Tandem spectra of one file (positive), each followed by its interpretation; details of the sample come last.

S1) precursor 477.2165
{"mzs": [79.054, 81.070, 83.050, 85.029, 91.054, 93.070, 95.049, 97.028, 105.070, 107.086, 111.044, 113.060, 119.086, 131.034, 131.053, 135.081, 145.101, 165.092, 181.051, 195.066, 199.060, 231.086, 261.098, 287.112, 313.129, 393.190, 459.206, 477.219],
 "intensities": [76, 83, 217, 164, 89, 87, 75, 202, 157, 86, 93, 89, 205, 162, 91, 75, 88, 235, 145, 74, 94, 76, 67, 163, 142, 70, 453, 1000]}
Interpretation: Small ions: 165.092 C10H13O2+, 119.086 C9H11+, 97.028 C5H5O2+, 85.029 C4H5O2+, 83.050 C5H7O+. Elutes at 1.0 min.

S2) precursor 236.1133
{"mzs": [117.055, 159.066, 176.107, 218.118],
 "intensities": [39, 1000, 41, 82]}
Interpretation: Small ions: 159.066 C7H11O4+. Elutes at 1.1 min.

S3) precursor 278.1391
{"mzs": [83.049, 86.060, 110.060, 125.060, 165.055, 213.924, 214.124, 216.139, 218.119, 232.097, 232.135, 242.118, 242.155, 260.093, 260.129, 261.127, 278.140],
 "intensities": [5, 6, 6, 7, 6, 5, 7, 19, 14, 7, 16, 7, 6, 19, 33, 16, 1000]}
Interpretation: Small ions: 125.060 C7H9O2+, 110.060 C6H8NO+, 86.060 C4H8NO+, 83.049 C5H7O+. Elutes at 1.1 min.

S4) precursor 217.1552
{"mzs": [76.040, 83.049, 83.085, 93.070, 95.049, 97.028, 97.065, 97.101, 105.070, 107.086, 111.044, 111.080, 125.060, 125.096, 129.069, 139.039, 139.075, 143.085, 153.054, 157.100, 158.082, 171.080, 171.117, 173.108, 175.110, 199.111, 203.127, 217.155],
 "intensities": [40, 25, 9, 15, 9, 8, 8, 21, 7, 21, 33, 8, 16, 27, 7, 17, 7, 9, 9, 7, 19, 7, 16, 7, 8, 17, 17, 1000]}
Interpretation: Small ions: 125.096 C8H13O+, 107.086 C8H11+, 97.101 C7H13+, 83.049 C5H7O+, 76.040 C2H6NO2+. Elutes at 1.1 min.

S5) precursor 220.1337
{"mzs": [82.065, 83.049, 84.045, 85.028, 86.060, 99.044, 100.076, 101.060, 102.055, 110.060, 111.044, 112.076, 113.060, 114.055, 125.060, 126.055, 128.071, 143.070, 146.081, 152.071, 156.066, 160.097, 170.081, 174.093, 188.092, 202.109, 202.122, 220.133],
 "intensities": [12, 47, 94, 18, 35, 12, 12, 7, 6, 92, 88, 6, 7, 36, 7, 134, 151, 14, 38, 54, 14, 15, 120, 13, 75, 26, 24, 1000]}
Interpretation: Small ions: 128.071 C6H10NO2+, 126.055 C6H8NO2+, 111.044 C6H7O2+, 110.060 C6H8NO+, 84.045 C4H6NO+. Commonly read as 84.045 (glutamate or glutamine fragment), though other structures fit. Elutes at 1.1 min.

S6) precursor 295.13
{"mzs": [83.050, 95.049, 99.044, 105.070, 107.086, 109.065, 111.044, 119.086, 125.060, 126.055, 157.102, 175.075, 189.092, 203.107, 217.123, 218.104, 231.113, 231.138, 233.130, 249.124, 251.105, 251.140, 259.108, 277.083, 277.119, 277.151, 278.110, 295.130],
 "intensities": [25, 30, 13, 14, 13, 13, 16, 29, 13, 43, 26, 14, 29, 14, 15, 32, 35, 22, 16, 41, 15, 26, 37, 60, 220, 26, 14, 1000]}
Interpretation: Small ions: 157.102 C12H13+, 126.055 C6H8NO2+, 119.086 C9H11+, 95.049 C6H7O+, 83.050 C5H7O+. Elutes at 1.1 min.

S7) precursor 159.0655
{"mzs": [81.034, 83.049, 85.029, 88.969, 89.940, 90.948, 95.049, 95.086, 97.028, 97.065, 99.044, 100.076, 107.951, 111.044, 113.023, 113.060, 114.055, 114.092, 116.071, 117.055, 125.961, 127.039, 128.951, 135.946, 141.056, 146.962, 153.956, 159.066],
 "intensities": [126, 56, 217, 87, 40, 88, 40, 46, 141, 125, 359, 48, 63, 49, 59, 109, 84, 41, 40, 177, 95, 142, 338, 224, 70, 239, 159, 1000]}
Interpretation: Small ions: 127.039 C6H7O3+, 117.055 C5H9O3+, 99.044 C5H7O2+, 97.028 C5H5O2+, 85.029 C4H5O2+. Elutes at 1.1 min.

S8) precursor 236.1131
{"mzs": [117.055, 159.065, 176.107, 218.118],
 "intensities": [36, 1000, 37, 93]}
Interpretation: Small ions: 159.065 C7H11O4+. Elutes at 1.2 min.

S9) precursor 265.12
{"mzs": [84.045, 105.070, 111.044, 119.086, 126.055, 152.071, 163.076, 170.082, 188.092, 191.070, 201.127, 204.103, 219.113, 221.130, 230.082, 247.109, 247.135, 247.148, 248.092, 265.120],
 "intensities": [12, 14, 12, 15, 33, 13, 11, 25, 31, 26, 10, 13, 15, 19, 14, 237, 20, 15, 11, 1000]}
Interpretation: Small ions: 170.082 C8H12NO3+, 152.071 C8H10NO2+, 126.055 C6H8NO2+, 119.086 C9H11+, 105.070 C8H9+. Elutes at 1.2 min.

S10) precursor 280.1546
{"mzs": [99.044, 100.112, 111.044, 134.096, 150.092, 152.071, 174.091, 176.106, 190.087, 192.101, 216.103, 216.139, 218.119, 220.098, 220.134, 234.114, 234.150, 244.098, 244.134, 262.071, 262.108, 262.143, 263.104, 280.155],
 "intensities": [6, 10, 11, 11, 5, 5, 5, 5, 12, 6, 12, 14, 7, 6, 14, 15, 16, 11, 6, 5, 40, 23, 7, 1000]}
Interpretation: Small ions: 150.092 C9H12NO+, 134.096 C9H12N+, 111.044 C6H7O2+, 100.112 C6H14N+, 99.044 C5H7O2+. Elutes at 1.2 min.

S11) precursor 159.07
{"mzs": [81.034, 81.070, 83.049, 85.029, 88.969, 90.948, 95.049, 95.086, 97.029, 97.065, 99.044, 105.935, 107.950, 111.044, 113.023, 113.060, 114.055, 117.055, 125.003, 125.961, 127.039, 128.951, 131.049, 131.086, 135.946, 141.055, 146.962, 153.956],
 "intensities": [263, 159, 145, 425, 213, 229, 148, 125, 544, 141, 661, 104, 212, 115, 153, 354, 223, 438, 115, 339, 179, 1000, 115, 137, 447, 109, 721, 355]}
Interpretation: Likely inorganic or metal-containing ion. This scan alone may not settle the call. Confidence 0.78. Elutes at 1.2 min.

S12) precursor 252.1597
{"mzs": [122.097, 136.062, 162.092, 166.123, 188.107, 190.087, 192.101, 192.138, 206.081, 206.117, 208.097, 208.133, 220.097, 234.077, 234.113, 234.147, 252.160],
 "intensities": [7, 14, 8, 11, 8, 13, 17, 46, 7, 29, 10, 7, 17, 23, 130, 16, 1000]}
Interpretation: Small ions: 166.123 C10H16NO+, 122.097 C8H12N+. Elutes at 1.3 min.

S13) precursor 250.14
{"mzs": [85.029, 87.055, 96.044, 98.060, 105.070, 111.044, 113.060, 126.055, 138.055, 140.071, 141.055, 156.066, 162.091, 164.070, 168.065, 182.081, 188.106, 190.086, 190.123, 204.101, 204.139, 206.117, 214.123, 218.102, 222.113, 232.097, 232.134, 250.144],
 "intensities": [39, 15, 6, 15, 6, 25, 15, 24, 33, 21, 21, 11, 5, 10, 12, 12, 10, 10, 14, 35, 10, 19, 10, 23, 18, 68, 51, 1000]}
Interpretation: Small ions: 141.055 C7H9O3+, 140.071 C7H10NO2+, 126.055 C6H8NO2+, 111.044 C6H7O2+, 85.029 C4H5O2+. Elutes at 1.3 min.

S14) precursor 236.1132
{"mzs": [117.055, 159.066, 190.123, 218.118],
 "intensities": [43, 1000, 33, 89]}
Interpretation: Small ions: 159.066 C7H11O4+. Elutes at 1.3 min.

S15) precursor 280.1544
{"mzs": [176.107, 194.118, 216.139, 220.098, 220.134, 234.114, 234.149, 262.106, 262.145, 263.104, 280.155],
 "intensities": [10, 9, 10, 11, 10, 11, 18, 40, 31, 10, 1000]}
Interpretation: Unknown. Elutes at 1.3 min.

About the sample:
Source given for the study: environmental samples
Instrument: Q Exactive
Setting: coral reef, Moorea
Extract: solid-phase extraction (PPL)
Material: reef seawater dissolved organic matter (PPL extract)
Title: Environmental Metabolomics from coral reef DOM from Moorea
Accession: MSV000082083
